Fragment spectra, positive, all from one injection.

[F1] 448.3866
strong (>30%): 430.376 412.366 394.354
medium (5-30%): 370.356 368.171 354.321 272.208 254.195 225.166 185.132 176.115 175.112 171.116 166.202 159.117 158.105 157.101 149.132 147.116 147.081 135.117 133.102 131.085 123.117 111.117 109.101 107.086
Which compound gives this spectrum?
The ion is C29H51O3+. What was isolated is the M+1 isotope of that ion. Retention 390 s.

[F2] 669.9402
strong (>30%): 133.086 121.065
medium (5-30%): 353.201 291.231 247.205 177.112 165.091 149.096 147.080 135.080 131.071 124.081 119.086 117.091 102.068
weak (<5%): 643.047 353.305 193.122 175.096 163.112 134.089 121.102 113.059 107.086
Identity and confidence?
By mass alone: 149.096 C10H13O+, 135.080 C9H11O+, 133.086 C6H13O3+, 131.071 C6H11O3+, 121.065 C8H9O+, 119.086 C9H11+, 117.091 C6H13O2+. Commonly read as 133.086 (polyethylene glycol unit), though other structures fit. Retention 346 s.

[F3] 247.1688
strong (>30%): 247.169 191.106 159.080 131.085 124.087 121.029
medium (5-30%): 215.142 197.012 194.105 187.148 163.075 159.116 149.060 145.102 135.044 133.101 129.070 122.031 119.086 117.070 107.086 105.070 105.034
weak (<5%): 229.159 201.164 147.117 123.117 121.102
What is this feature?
Possibly a dimer of the ion at 124.087. By mass alone: 159.116 C12H15+, 145.102 C11H13+, 133.101 C10H13+, 131.085 C10H11+, 129.070 C10H9+, 119.086 C9H11+, 117.070 C9H9+, 107.086 C8H11+, 105.070 C8H9+. Retention 247 s.

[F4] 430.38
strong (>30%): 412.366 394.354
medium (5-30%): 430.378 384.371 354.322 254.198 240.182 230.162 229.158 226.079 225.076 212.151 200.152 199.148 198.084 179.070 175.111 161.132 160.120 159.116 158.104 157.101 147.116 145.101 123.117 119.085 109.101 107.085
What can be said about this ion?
By mass alone: 161.132 C12H17+, 159.116 C12H15+, 157.101 C12H13+, 147.116 C11H15+, 145.101 C11H13+, 123.117 C9H15+, 119.085 C9H11+, 109.101 C8H13+, 107.085 C8H11+. Retention 388 s.

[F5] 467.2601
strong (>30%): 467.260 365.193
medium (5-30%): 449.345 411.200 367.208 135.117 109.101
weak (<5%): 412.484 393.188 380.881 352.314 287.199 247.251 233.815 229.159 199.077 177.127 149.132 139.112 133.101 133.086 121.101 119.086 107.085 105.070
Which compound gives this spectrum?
By mass alone: 149.132 C11H17+, 139.112 C9H15O+, 135.117 C10H15+, 133.101 C10H13+, 133.086 C6H13O3+, 121.101 C9H13+, 119.086 C9H11+, 109.101 C8H13+, 107.085 C8H11+, 105.070 C8H9+. Retention 407 s.

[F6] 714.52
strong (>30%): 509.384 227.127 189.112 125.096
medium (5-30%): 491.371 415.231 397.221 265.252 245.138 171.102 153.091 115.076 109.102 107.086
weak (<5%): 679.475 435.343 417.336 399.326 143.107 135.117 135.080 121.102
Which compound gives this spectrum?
By mass alone: 171.102 C9H15O3+, 125.096 C8H13O+, 115.076 C6H11O2+, 109.102 C8H13+, 107.086 C8H11+. Retention 455 s.

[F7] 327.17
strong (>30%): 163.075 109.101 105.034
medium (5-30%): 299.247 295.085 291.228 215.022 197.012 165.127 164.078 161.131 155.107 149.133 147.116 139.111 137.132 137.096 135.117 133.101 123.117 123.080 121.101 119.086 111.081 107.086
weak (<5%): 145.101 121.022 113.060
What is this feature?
By mass alone: 155.107 C9H15O2+, 147.116 C11H15+, 137.132 C10H17+, 137.096 C9H13O+, 135.117 C10H15+, 133.101 C10H13+, 123.117 C9H15+, 123.080 C8H11O+, 121.101 C9H13+, 119.086 C9H11+, 111.081 C7H11O+, 109.101 C8H13+, 107.086 C8H11+. Retention 320 s.

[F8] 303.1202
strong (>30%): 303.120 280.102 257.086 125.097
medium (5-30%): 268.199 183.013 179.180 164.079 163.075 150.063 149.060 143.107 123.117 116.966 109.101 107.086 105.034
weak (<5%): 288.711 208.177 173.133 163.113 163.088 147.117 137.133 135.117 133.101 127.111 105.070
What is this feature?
By mass alone: 147.117 C11H15+, 143.107 C8H15O2+, 137.133 C10H17+, 135.117 C10H15+, 125.097 C8H13O+, 123.117 C9H15+, 109.101 C8H13+, 107.086 C8H11+. Retention 270 s.

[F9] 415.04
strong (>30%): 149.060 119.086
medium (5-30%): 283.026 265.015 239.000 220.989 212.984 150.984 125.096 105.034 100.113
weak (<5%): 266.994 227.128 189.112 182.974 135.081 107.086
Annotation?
By mass alone: 125.096 C8H13O+, 119.086 C9H11+, 100.113 C6H14N+. Retention 290 s.

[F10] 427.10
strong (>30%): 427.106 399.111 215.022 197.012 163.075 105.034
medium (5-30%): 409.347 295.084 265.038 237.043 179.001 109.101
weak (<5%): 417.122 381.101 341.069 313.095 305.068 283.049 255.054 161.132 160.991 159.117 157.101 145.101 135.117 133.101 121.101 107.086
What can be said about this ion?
By mass alone: 109.101 C8H13+. Retention 319 s.

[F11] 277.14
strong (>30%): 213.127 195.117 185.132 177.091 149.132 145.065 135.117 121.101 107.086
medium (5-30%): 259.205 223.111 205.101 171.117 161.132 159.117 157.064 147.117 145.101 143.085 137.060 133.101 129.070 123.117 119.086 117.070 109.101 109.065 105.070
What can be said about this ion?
By mass alone: 161.132 C12H17+, 149.132 C11H17+, 147.117 C11H15+, 135.117 C10H15+, 133.101 C10H13+, 123.117 C9H15+, 121.101 C9H13+, 119.086 C9H11+, 109.101 C8H13+, 109.065 C7H9O+, 107.086 C8H11+, 105.070 C8H9+. Retention 248 s.

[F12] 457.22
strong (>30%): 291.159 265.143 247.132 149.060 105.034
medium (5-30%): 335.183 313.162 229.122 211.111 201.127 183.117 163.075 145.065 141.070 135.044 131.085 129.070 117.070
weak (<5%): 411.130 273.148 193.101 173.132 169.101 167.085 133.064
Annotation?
By mass alone: 141.070 C11H9+, 131.085 C10H11+, 129.070 C10H9+, 117.070 C9H9+. Retention 325 s.

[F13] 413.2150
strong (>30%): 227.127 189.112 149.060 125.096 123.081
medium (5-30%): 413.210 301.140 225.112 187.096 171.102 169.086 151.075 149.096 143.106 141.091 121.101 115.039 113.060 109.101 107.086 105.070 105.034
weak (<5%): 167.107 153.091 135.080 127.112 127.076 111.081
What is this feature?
By mass alone: 171.102 C9H15O3+, 143.106 C8H15O2+, 141.091 C8H13O2+, 125.096 C8H13O+, 123.081 C8H11O+, 121.101 C9H13+, 115.039 C5H7O3+, 113.060 C6H9O2+, 109.101 C8H13+, 107.086 C8H11+, 105.070 C8H9+. Retention 226 s.

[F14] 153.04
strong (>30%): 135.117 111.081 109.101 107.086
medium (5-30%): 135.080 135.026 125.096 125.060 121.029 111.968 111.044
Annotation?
Unknown. Retention 329 s.

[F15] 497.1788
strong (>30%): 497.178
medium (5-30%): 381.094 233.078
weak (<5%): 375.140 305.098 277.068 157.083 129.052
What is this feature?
Unassigned. Retention 270 s.

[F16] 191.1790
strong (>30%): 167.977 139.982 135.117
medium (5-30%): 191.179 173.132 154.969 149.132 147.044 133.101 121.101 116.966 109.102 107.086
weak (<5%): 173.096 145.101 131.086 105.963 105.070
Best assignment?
By mass alone: 149.132 C11H17+, 135.117 C10H15+, 133.101 C10H13+, 121.101 C9H13+, 109.102 C8H13+, 107.086 C8H11+. Retention 268 s.

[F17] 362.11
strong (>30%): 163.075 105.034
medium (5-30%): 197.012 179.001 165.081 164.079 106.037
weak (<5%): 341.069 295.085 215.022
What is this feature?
No annotation. Retention 327 s.

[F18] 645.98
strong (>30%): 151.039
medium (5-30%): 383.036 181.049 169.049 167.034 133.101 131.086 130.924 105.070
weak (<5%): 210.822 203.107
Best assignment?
By mass alone: 133.101 C10H13+, 131.086 C10H11+, 105.070 C8H9+. Retention 215 s.

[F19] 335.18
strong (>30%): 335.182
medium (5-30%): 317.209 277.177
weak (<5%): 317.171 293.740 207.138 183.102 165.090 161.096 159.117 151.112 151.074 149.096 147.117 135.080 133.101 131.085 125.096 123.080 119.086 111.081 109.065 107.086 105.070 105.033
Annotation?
By mass alone: 159.117 C12H15+, 151.112 C10H15O+, 133.101 C10H13+, 131.085 C10H11+, 125.096 C8H13O+, 123.080 C8H11O+, 119.086 C9H11+, 111.081 C7H11O+, 109.065 C7H9O+, 107.086 C8H11+, 105.070 C8H9+. Retention 211 s.

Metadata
Organisms in the study include: Homo sapiens, Felis catus
Mass spectrometer: qExactive
Study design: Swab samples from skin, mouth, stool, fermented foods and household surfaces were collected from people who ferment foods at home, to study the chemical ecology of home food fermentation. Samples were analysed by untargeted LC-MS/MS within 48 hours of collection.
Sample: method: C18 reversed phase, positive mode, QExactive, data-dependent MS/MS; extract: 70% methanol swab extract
Data set: Fermentation Festival Samples GNPS
Tags: Fermentation
